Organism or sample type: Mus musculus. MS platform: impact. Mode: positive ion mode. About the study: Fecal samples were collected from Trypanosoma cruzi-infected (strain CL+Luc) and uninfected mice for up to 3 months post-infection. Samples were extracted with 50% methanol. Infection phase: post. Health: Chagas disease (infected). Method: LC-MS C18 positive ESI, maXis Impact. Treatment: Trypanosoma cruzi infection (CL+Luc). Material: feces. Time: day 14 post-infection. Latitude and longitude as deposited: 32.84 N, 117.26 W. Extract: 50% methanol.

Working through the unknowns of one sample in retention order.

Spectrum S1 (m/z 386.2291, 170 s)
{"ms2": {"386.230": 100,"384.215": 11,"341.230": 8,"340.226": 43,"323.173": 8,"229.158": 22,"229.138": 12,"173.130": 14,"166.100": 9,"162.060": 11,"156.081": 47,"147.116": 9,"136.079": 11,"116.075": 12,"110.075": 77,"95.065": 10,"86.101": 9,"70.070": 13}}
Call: Ion formula probably C18H32N3O6+. A better scan would help confirm this.

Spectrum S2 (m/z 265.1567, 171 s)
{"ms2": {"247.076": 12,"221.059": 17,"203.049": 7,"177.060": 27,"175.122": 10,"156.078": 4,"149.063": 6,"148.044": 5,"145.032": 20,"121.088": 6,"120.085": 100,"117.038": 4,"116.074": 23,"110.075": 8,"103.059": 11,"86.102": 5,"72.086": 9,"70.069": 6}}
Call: Ion C14H21N2O3+, likely [M+H]+ of C14H20N2O3; structure open. Some main peaks are unassigned, so the spectrum may be mixed.

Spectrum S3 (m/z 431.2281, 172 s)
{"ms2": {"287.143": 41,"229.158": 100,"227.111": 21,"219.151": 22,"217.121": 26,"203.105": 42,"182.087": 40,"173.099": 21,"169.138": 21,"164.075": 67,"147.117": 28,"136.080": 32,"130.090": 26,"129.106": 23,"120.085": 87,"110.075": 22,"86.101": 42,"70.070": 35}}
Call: No confident match or formula.

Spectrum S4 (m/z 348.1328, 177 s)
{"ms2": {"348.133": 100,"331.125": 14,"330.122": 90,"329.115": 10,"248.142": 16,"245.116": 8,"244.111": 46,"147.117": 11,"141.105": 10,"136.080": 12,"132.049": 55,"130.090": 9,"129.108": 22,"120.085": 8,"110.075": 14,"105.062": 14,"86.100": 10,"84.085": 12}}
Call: Mass differences fit H2O to 330.122.

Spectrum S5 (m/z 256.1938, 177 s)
{"ms2": {"256.193": [100, "C14H26NO3+ precursor"],"239.186": 9,"238.183": [72, "C14H24NO2+"],"234.955": 10,"221.176": 6,"220.173": [43, "C14H22NO+"],"212.059": 4,"132.049": 6,"130.090": 3,"120.085": 6,"120.049": 3,"110.076": 6,"108.085": 3,"105.061": 3,"96.085": 5,"94.070": 4,"91.058": 3,"84.086": 4}}
Call: Ion C14H26NO3+, likely [M+H]+ of C14H25NO3; structure open. A better scan would help confirm this. Confidence 0.80.

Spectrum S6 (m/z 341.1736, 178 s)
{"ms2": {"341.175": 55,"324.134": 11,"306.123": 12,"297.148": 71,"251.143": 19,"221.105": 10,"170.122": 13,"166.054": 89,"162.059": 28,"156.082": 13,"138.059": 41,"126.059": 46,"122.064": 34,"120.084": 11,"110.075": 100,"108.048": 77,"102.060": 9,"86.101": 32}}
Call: Likely metal adduct ion. Confidence 0.56.

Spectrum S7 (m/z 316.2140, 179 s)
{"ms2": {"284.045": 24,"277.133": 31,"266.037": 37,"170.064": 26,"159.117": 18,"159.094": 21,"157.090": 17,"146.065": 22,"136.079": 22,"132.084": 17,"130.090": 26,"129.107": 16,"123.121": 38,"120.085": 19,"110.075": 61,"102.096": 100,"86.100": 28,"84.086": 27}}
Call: Ion formula C16H30NO5+; adduct and structure open. A better scan would help confirm this. Some main peaks are unassigned, so the spectrum may be mixed.

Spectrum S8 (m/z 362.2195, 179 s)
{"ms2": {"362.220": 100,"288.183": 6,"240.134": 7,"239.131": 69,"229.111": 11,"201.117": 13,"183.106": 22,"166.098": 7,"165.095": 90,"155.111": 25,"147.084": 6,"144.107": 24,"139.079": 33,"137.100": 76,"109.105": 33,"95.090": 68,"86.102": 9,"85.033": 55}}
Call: Ion formula probably C17H32NO7+. Some main peaks are unassigned, so the spectrum may be mixed.
